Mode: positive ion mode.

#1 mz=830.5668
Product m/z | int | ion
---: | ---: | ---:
146.9820 | 49.8 | C2H5NaO4P+
339.2898 | 2.7 | 
515.2539 | 3.4 | 
625.5196 | 23.1 | 
647.5012 | 100.0 | 
771.4941 | 16.4 | C43H73NaO8P+ loss of C3H9N
830.5681 | 4.2 | C46H82NNaO8P+ precursor
Result: Ion C46H82NNaO8P+, likely [M+Na]+ of C46H82NO8P; structure open. Class: Glycerophospholipids. Retention 1139 s.

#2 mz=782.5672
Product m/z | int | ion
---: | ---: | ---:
184.0548 | 51.5 | 
597.5416 | 3.6 | 
598.5591 | 12.7 | 
599.5504 | 8.0 | C37H76O3P+
721.6409 | 10.6 | 
722.5630 | 100.0 | C43H79O6P+•
723.5698 | 91.9 | C43H80O6P+ loss of CHNO2
Result: Best ion formula, uncertain: C44H81NO8P+. This scan alone may not settle the call. Retention 1155 s.

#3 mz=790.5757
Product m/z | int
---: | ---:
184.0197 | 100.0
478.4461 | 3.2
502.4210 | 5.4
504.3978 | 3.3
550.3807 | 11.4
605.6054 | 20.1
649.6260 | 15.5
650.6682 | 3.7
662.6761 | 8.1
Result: Best ion formula, uncertain: C46H81NO7P+. Some main peaks are unassigned, so the spectrum may be mixed. Retention 1157 s.

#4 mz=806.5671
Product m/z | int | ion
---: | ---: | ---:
146.9820 | 51.2 | C2H5NaO4P+
184.0736 | 22.5 | 
465.2379 | 2.8 | 
601.5196 | 28.0 | 
623.5020 | 100.0 | 
747.4941 | 55.1 | C41H73NaO8P+ loss of C3H9N
806.5684 | 32.6 | C44H82NNaO8P+ precursor
Result: Probably PC 36:3, C44H82NO8P, as [M+Na]+. Retention 1167 s.

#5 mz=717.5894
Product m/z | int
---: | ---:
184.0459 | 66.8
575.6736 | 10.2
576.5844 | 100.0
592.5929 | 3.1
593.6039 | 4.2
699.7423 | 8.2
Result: Probably SM 35:1;O2, C40H81N2O6P, as [M+H]+. This scan alone may not settle the call. Retention 1173 s.

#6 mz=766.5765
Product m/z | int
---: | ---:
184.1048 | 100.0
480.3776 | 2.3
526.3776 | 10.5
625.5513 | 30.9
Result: Best ion formula, uncertain: C44H81NO7P+. This scan alone may not settle the call. Some main peaks are unassigned, so the spectrum may be mixed. Retention 1183 s.

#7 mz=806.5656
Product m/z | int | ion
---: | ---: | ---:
146.9819 | 42.5 | C2H5NaO4P+
184.0735 | 6.6 | 
491.2535 | 2.7 | 
601.5190 | 24.0 | 
623.5014 | 100.0 | 
747.4935 | 55.0 | C41H73NaO8P+ loss of C3H9N
806.5671 | 32.7 | C44H82NNaO8P+ precursor
Result: Probably PC 36:3, C44H82NO8P, as [M+Na]+. Retention 1188 s.

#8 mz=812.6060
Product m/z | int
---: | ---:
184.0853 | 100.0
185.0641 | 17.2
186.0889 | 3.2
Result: Best ion formula, uncertain: C46H85NO8P+. The selected precursor is its M+2 isotope peak. Retention 1191 s.

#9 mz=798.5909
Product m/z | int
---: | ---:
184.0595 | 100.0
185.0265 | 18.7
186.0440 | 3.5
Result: Best ion formula, uncertain: C45H83NO8P+. The selected precursor is its M+2 isotope peak. Retention 1194 s.

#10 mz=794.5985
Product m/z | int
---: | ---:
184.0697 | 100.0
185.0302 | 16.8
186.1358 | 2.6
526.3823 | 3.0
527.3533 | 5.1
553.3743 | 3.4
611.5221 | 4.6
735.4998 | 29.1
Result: Best ion formula, uncertain: C46H83NO7P+. The selected precursor is its M+2 isotope peak. Retention 1195 s.

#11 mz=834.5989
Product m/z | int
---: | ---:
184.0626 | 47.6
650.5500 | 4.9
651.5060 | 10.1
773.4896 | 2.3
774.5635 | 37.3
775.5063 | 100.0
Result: Best ion formula, uncertain: C48H85NO8P+. This scan alone may not settle the call. Some main peaks are unassigned, so the spectrum may be mixed. Retention 1196 s.

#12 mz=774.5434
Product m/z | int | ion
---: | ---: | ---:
184.0359 | 28.1 | 
185.0646 | 4.9 | 
385.2541 | 26.2 | C28H33O+
390.2470 | 100.0 | 
633.5060 | 2.3 | 
649.5046 | 2.6 | 
650.5865 | 2.9 | 
756.5486 | 15.9 | 
Result: The ion is C45H77NO7P+. Class: Glycerophospholipids. This scan alone may not settle the call. Retention 1200 s.

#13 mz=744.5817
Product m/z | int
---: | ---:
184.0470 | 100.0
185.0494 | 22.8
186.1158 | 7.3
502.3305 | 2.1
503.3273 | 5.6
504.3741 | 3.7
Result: Best ion formula, uncertain: C42H81NO7P+. The selected precursor is its M+2 isotope peak. Retention 1204 s.

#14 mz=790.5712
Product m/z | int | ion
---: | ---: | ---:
146.9820 | 16.7 | C2H5NaO4P+
585.5246 | 17.8 | 
607.5070 | 43.6 | 
731.4993 | 100.0 | C41H73NaO7P+ loss of C3H9N
790.5734 | 14.3 | C44H82NNaO7P+ precursor
Result: Ion C44H82NNaO7P+, likely [M+Na]+ of C44H82NO7P; structure open. Retention 1204 s.

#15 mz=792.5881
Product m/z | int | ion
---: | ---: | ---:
146.9820 | 5.4 | 
184.0735 | 100.0 | C5H15NO4P+
586.5285 | 3.8 | 
587.5327 | 2.1 | 
608.5102 | 8.8 | 
609.5135 | 4.5 | 
732.5034 | 25.1 | 
733.5060 | 15.7 | 
792.5845 | 6.4 | C46H83NO7P+ precursor
Result: Probably PC O-38:6, C46H82NO7P, as [M+H]+. Retention 1209 s.

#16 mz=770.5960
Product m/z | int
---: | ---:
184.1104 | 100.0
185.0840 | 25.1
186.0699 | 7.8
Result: A weak lead: PC O-36:4, C44H82NO7P, [M+H]+. The selected precursor is its M+2 isotope peak. Retention 1211 s.

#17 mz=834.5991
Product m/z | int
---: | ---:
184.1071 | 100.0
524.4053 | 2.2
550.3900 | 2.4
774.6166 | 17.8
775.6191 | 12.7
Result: Best ion formula, uncertain: C48H85NO8P+. This scan alone may not settle the call. Some main peaks are unassigned, so the spectrum may be mixed. Retention 1217 s.

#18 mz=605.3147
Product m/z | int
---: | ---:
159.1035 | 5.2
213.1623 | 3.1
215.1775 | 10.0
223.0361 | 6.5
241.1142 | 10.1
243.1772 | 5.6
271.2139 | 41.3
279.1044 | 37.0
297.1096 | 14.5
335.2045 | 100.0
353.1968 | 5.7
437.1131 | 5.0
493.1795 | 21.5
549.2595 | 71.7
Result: The ion is C33H51O6P2+. This scan alone may not settle the call. Retention 1228 s.

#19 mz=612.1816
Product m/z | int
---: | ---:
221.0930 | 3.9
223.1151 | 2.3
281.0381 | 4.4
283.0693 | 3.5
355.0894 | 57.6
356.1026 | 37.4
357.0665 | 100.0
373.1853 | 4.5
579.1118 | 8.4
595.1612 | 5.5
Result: Reads as siloxane background ion. This scan alone may not settle the call. Retention 1234 s.

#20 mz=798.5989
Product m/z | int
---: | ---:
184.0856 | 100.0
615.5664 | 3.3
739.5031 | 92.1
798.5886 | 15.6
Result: Best ion formula, uncertain: C45H85NO8P+. Class: Glycerophospholipids. This scan alone may not settle the call. Retention 1236 s.

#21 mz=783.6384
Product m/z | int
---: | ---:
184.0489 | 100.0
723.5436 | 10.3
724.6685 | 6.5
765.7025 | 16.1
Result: Probably SM 40:3;O2, C45H87N2O6P, as [M+H]+. This scan alone may not settle the call. Retention 1249 s.

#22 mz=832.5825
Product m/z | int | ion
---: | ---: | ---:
146.9819 | 37.7 | C2H5NaO4P+
341.3054 | 7.2 | C21H41O3+
489.2377 | 4.5 | C25H39NaO6P+
627.5351 | 14.0 | 
649.5170 | 100.0 | 
773.5090 | 15.7 | C43H75NaO8P+ loss of C3H9N
832.5839 | 4.3 | C46H84NNaO8P+ precursor
Result: A weak lead: PC 38:4, C46H84NO8P, [M+Na]+. Retention 1256 s.

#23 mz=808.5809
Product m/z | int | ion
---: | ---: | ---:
146.9821 | 89.2 | C2H5NaO4P+
184.0737 | 20.3 | 
465.2381 | 6.0 | C23H39NaO6P+
603.5356 | 48.0 | 
625.5173 | 100.0 | 
749.5107 | 28.5 | C41H75NaO8P+ loss of C3H9N
808.5844 | 10.4 | C44H84NNaO8P+ precursor
Result: Ion C44H84NNaO8P+, likely [M+Na]+ of C44H84NO8P; structure open. Class: Glycerophospholipids. Retention 1269 s.

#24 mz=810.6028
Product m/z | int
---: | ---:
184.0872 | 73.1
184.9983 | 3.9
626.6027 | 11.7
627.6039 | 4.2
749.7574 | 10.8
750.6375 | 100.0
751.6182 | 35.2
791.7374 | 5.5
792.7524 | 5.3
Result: Best ion formula, uncertain: C46H85NO8P+. This scan alone may not settle the call. Some main peaks are unassigned, so the spectrum may be mixed. Retention 1273 s.

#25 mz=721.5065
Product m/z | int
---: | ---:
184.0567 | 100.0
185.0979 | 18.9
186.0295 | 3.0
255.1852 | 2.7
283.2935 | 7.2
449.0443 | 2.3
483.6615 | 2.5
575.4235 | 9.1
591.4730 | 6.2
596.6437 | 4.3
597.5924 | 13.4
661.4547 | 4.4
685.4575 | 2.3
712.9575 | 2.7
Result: Best ion formula, uncertain: C38H73O12+. This scan alone may not settle the call. Retention 1275 s.

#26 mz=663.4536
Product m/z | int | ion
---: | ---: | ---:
551.3544 | 3.6 | 
552.3334 | 12.2 | 
607.6312 | 23.0 | 
608.3965 | 100.0 | C38H57O4P+•
609.0335 | 2.9 | 
Result: [M+H]+ of C42H63O4P, probably Tris(2,4-di-tert-butylphenyl)phosphate, CC(C)(C)c1ccc(OP(=O)(Oc2ccc(C(C)(C)C)cc2C(C)(C)C)Oc2ccc(C(C)(C)C)cc2C(C)(C)C)c(C(C)(C)C)c1. This scan alone may not settle the call. Retention 1275 s.
Possible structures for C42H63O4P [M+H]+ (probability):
  77% Tris(2,4-di-tert-butylphenyl)phosphate, CC(C)(C)c1ccc(OP(=O)(Oc2ccc(C(C)(C)C)cc2C(C)(C)C)Oc2ccc(C(C)(C)C)cc2C(C)(C)C)c(C(C)(C)C)c1
  23% none of these

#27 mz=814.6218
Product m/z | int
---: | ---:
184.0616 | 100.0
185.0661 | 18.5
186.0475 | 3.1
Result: Best ion formula, uncertain: C46H87NO8P+. The selected precursor is its M+2 isotope peak. Retention 1293 s.

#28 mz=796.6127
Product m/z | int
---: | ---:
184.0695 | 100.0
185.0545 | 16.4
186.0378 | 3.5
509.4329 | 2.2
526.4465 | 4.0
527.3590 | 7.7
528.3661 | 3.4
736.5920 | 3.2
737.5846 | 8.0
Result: Best ion formula, uncertain: C46H85NO7P+. The selected precursor is its M+2 isotope peak. Retention 1297 s.

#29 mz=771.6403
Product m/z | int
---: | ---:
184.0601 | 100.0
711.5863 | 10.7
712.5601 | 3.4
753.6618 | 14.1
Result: Best ion formula, uncertain: C44H88N2O6P+. This scan alone may not settle the call. Retention 1299 s.

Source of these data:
Organism or sample type: Homo sapiens
Acquired on: LTQ Velos ETD
Material: blood plasma
Method: LC-MS/MS lipidomics positive mode
Clinical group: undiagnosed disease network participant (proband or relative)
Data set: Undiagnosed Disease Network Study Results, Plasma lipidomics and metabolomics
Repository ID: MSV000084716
